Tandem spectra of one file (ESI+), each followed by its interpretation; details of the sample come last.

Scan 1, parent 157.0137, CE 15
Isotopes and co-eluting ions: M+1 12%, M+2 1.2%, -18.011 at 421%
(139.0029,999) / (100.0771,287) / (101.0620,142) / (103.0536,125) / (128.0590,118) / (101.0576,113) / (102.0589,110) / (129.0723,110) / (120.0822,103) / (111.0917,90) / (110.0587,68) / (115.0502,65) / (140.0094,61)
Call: Precursor loses H2O to 139.0029. Formula: undetermined. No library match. RT = 1.2 min

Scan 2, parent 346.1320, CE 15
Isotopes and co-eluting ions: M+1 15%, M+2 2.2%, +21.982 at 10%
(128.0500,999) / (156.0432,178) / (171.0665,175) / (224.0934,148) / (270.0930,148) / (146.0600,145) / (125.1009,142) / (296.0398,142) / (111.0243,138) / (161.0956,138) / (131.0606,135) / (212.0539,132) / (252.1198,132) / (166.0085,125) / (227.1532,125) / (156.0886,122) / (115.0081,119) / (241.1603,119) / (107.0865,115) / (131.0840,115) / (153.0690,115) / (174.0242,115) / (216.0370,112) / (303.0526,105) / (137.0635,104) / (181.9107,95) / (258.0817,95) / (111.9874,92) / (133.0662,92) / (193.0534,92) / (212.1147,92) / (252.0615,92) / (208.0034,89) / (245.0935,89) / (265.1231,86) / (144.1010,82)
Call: By mass alone: 128.0500 C9H6N+, 107.0865 C8H11+. Formula: undetermined. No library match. RT = 2.6 min

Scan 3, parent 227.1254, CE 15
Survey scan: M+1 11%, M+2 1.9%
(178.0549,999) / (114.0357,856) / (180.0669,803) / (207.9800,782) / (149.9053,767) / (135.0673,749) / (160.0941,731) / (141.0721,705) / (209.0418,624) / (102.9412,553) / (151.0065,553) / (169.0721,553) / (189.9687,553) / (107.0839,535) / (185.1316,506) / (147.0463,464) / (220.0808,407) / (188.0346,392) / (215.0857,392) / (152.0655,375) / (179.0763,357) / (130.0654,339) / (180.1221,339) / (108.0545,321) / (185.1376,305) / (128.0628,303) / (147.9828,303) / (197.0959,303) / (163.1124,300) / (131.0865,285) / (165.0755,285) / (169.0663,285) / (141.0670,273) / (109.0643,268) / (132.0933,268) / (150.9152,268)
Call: By mass alone: 130.0654 C9H8N+. Formula: undetermined. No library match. RT = 3.1 min

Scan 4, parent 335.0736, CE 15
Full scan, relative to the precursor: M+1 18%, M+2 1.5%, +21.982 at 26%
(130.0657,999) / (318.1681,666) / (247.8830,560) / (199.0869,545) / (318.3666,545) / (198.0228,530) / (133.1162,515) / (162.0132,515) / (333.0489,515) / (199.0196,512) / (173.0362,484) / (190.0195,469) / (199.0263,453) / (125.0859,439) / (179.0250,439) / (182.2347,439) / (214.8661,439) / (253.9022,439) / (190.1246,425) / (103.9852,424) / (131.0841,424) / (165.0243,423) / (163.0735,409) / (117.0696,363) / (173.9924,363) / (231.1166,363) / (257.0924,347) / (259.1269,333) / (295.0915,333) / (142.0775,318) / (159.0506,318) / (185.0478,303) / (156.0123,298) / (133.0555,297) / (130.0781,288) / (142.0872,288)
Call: By mass alone: 142.0872 C7H12NO2+, 130.0657 C9H8N+. Formula: undetermined. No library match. RT = 3.2 min

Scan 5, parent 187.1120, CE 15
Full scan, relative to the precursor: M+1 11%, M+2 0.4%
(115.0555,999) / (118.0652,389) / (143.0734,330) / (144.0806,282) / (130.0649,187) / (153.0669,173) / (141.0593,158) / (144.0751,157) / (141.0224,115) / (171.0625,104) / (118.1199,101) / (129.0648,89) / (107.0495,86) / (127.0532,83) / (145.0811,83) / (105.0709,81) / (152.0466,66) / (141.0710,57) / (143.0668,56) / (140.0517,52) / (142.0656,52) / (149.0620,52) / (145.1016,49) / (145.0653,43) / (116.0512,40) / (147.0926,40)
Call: Tentative composition C13H15O+. Possibly formed in the source. Some main peaks are unassigned, so the spectrum may be mixed. RT = 3.4 min

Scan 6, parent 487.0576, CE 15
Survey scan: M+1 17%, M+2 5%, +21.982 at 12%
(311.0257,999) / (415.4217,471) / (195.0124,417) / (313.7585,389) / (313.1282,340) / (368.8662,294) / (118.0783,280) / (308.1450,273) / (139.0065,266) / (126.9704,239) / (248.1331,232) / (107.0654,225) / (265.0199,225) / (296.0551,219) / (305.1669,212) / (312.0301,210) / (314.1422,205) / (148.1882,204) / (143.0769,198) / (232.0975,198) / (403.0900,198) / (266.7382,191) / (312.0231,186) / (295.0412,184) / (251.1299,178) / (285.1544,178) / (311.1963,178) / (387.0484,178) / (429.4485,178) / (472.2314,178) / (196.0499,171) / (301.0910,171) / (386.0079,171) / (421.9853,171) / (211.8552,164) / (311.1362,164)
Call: Precursor loses C6H8O6 to 311.0257. Formula: undetermined. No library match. RT = 4.1 min

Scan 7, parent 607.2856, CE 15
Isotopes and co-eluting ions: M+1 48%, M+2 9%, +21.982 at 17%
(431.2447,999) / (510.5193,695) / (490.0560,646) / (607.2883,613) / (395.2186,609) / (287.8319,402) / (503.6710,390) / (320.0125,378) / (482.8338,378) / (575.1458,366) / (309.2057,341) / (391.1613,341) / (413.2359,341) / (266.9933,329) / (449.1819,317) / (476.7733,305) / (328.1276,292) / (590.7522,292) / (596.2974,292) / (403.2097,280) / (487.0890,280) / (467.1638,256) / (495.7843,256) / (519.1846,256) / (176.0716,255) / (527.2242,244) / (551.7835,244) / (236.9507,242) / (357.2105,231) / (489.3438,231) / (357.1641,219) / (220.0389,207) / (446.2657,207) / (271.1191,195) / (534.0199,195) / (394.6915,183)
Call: Tentative composition C30H48KO10+. Another ion of the same compound would help confirm this. RT = 7.4 min

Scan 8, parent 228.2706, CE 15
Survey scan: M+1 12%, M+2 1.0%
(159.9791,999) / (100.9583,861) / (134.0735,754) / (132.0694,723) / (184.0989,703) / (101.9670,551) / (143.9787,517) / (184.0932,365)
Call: Tentative composition C15H34N+. A better scan would help confirm this. Some main peaks are unassigned, so the spectrum may be mixed. RT = 7.8 min

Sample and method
Acquired on: Waters SYNAPT G2-S
